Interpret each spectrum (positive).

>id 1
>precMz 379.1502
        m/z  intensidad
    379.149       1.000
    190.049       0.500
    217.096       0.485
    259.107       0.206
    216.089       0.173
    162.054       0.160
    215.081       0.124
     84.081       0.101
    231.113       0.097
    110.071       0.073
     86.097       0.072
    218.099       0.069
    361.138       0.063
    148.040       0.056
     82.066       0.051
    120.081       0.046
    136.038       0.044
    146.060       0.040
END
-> Mass differences fit H2O to 361.138, C6H10O5 to 217.096. Low-mass fragments fit 86.097 C5H12N+, 84.081 C5H10N+, 82.066 C5H8N+. Often a marker: 84.081 (lysine or pipecolate immonium); isomers are possible. Formula candidates: C18H23N2O7+ (93% of fragment height); C19H27N2O2S2+ (97% of fragment height). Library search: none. Elutes at 295 s.

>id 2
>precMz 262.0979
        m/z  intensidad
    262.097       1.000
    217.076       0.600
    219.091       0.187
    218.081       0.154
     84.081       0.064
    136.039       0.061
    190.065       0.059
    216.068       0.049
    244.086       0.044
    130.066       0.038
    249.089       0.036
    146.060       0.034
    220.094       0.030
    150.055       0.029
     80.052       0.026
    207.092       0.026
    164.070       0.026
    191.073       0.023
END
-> Tentatively 10H-indolo[3,2-b]quinoline-11-carboxamide, NC(=O)c1c2ccccc2nc2c1[nH]c1ccccc12 (C16H11N3O, [M+H]+). Elutes at 296 s.
Possible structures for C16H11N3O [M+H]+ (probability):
- 10H-indolo[3,2-b]quinoline-11-carboxamide, NC(=O)c1c2ccccc2nc2c1[nH]c1ccccc12, p=0.57
- other, p=0.43
Peak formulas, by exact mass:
- 130.066: C9H8N+
- 146.060: C9H8NO+
- 190.065: C14H8N+ (C2H4N2O lost)
- 207.092: C14H11N2+ (C2HNO lost)
- 217.076: C15H9N2+ (CH3NO lost)
- 219.091: C15H11N2+ (HNCO lost)
- 244.086: C16H10N3+ (H2O lost)
- 262.097: C16H12N3O+ (precursor)

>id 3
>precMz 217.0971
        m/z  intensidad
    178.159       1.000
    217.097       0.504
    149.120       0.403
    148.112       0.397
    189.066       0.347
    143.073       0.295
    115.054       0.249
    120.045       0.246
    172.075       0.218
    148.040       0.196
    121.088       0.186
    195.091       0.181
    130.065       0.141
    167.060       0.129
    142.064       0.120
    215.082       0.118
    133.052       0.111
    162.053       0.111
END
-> Mass differences fit C2H4 to 189.066, CH3NO to 172.075, C2H5NO2 to 142.064. Low-mass fragments fit 148.112 C10H14N+, 115.054 C9H7+. No formula scored well. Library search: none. Elutes at 299 s.

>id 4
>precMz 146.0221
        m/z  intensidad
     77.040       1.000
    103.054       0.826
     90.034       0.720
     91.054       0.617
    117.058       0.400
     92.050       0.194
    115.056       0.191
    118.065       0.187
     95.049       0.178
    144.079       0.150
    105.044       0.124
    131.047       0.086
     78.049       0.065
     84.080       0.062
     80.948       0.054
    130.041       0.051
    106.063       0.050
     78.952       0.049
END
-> Composition C8H4NO2+; not identified further. May be an in-source fragment. Some main peaks are unassigned, so the spectrum may be mixed. Elutes at 303 s.

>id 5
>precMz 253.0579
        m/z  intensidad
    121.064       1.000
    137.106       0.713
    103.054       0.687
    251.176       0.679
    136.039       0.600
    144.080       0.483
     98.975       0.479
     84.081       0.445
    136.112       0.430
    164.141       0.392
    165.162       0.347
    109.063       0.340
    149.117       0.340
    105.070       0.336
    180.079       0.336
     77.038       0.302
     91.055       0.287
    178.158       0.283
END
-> Low-mass fragments fit 91.055 C7H7+, 84.081 C5H10N+. Often a marker: 91.055 (benzyl or tropylium), 84.081 (lysine or pipecolate immonium); isomers are possible. No formula scored well. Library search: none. Elutes at 305 s.

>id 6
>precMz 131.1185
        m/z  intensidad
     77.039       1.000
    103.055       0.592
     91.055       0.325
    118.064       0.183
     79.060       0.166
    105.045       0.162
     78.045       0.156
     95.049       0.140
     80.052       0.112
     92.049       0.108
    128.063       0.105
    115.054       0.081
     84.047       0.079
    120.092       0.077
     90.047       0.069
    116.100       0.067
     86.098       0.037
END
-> No formula scored well. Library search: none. Elutes at 305 s.

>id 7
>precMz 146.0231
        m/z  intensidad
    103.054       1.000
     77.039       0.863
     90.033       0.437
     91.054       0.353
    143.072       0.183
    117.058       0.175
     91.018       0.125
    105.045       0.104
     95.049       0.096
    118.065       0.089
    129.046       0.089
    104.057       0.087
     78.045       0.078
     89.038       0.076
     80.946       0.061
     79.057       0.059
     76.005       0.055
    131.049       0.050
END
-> Composition C8H4NO2+; not identified further. May be an in-source fragment. Some main peaks are unassigned, so the spectrum may be mixed. Elutes at 306 s.

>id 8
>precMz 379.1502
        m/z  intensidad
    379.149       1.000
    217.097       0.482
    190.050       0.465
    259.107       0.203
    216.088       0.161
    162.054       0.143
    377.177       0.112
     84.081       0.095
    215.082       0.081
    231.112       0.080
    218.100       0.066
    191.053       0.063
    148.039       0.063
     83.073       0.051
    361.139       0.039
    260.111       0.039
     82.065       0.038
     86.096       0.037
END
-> Mass differences fit C6H10O5 to 217.097. Low-mass fragments fit 86.096 C5H12N+, 84.081 C5H10N+, 82.065 C5H8N+. Often a marker: 84.081 (lysine or pipecolate immonium); isomers are possible. Formula candidates: C18H23N2O7+ (95% of fragment height). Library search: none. Elutes at 307 s.

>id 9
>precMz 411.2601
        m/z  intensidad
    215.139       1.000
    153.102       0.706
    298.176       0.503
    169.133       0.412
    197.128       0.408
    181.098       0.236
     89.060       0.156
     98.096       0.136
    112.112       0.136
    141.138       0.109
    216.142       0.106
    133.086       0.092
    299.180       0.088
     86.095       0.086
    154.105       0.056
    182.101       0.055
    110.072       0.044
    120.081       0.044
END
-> C20H35N4O5+; most likely C20H34N4O5 as [M+H]+. No structure assigned. Elutes at 309 s.
Peak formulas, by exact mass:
- 86.095: C5H12N+
- 98.096: C6H12N+
- 110.072: C5H8N3+
- 112.112: C7H14N+
- 120.081: C8H10N+
- 141.138: C8H17N2+
- 153.102: C8H13N2O+
- 169.133: C9H17N2O+
- 181.098: C9H13N2O2+
- 197.128: C10H17N2O2+
- 215.139: C10H19N2O3+
- 298.176: C14H24N3O4+

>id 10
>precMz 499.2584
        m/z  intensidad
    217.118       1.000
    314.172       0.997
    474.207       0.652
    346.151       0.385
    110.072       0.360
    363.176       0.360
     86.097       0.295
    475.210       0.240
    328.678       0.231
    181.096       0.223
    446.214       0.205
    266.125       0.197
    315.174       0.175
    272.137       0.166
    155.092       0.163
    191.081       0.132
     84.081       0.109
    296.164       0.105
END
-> Low-mass fragments fit 86.097 C5H12N+, 84.081 C5H10N+. Often a marker: 86.097 (leucine or isoleucine immonium); isomers are possible. No formula scored well. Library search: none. Elutes at 310 s.

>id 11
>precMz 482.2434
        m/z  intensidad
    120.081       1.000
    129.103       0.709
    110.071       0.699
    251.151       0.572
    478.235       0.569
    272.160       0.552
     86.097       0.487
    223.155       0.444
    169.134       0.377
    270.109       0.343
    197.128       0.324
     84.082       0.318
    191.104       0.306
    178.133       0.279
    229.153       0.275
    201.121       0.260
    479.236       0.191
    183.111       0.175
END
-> Low-mass fragments fit 120.081 C8H10N+, 86.097 C5H12N+, 84.082 C5H10N+. Often a marker: 120.081 (phenylalanine immonium), 86.097 (leucine or isoleucine immonium), 84.082 (lysine or pipecolate immonium); isomers are possible. No formula scored well. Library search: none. Elutes at 311 s.

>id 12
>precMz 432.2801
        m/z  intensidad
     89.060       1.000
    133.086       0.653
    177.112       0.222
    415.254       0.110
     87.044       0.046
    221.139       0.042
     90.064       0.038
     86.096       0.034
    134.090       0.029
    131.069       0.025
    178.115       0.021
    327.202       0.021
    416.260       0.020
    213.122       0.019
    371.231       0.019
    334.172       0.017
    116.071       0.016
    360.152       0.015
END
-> [M+NH4]+ of C18H38O10, probably Nonaethylene glycol, OCCOCCOCCOCCOCCOCCOCCOCCOCCO. Likely class: Organooxygen compounds. Elutes at 313 s.
Possible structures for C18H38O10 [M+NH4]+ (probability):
- Nonaethylene glycol, OCCOCCOCCOCCOCCOCCOCCOCCOCCO, p=0.87
- other, p=0.13
Peak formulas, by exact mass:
- 87.044: C4H7O2+
- 89.060: C4H9O2+ (*CCOCCO)
- 221.139: C10H21O5+ (*CCOCCOCCOCCOCCO)
- 415.254: C18H39O10+ (NH3 lost)

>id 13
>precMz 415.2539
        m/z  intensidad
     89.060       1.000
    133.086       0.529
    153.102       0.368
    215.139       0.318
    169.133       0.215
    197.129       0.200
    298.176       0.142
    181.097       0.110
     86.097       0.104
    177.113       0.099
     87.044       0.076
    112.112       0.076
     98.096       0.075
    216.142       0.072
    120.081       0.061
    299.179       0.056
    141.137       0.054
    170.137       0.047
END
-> Low-mass fragments fit 141.137 C8H17N2+, 120.081 C8H10N+, 112.112 C7H14N+, 98.096 C6H12N+, 89.060 C4H9O2+, 87.044 C4H7O2+, 86.097 C5H12N+. Often a marker: 89.060 (polyethylene glycol unit); isomers are possible. No formula scored well. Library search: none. Elutes at 313 s.

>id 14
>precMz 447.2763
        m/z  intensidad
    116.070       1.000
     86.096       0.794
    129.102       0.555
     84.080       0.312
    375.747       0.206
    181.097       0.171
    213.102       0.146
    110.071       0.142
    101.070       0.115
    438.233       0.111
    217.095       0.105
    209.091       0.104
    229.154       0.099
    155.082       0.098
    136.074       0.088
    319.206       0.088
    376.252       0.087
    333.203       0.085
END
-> Low-mass fragments fit 116.070 C5H10NO2+, 101.070 C4H9N2O+, 86.096 C5H12N+, 84.080 C5H10N+. Often a marker: 86.096 (leucine or isoleucine immonium), 84.080 (lysine or pipecolate immonium); isomers are possible. No formula scored well. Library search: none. Elutes at 315 s.

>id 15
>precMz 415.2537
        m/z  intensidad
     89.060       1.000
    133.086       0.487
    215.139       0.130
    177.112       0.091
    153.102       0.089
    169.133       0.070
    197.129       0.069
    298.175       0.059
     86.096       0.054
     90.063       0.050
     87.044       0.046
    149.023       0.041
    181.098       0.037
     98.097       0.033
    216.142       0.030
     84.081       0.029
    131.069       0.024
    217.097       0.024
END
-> [M+H]+ of C18H38O10, probably Nonaethylene glycol, OCCOCCOCCOCCOCCOCCOCCOCCOCCO. Likely class: Organooxygen compounds. Elutes at 318 s.
Possible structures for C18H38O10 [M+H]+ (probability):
- Nonaethylene glycol, OCCOCCOCCOCCOCCOCCOCCOCCOCCO, p=0.87
- other, p=0.13
Peak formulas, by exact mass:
- 87.044: C4H7O2+
- 89.060: C4H9O2+ (*CCOCCO)
- 149.023: C8H5O3+

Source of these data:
Species: Xenorhabdus eapokensis
MS platform: impact
Study design: Crude butanol extract of Xenorhabdus eapokensis grown with Amberlite XAD-16 resin, screened by LC-MS/MS for tilivalline and analogs. The single run is analysed in a GNPS molecular network.
Method: UPLC-ESI-qTOF Impact II, positive mode
Extract: n-butanol extract of XAD-16 resin
Material: bacterial culture extract
Data set: Xenorhabdus eapokensis
